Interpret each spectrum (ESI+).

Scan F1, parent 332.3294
	91.055[100] [C7H7+]
	92.059[6]
	169.919[3]
	175.148[2]
	185.932[2]
	240.266[39]
	241.271[10]
	332.332[7] [C23H42N+ (precursor)]
Interpretation: The ion is C23H42N+. Likely class: Benzene and substituted derivatives. This scan alone may not settle the call. Confidence 0.98. It comes off at 450 s.

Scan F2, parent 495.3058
	91.059[3]
	95.089[6]
	98.985[66] [H4O4P+]
	100.985[3]
	104.108[8]
	105.071[3]
	109.102[3]
	111.116[8]
	126.024[4]
	135.117[5] [C10H15+]
	136.078[3]
	137.082[3]
	155.010[100] [C3H8O5P+]
	156.013[13]
	157.100[3]
	163.112[3]
	173.025[6]
	184.074[21] [C9H12O4+•]
	197.131[3]
	203.109[3]
	211.041[4]
	229.043[4]
	320.334[19]
	321.334[5]
	323.223[4]
	340.294[3]
	355.321[6] [C22H43O3+ (C2H5O5P lost)]
	492.280[3]
Interpretation: Tentative composition C24H48O8P+. This scan alone may not settle the call. Confidence 0.69. It comes off at 449 s.

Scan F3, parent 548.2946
	86.100[4]
	104.107[16] [C5H14NO+]
	110.020[5]
	120.967[9]
	120.983[5]
	128.035[8] [C5H6NO3+]
	135.005[7]
	146.984[10] [C4H4O4P+]
	153.090[6]
	175.123[4]
	176.992[11] [C3H7NaO5P+]
	181.029[5]
	184.072[100]
	195.002[9]
	207.996[32]
	216.132[4]
	258.113[6] [C15H16NO3+]
	265.041[5]
	341.305[36] [C21H41O3+]
	367.324[5]
	381.306[8]
	443.254[12]
	461.266[24]
	462.265[12]
	464.272[4]
	487.275[7]
	488.286[5]
	548.287[6]
Interpretation: Tentative composition C24H48NNaO9P+. Confidence 0.58. It comes off at 450 s.

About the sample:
Source: Mus musculus
MS platform: maXis 4G
Material: caecum
Treatment: glycocholic acid gavage
Extract: methanol-water (7:3)
Study: Bile acids gavage experiment
Repository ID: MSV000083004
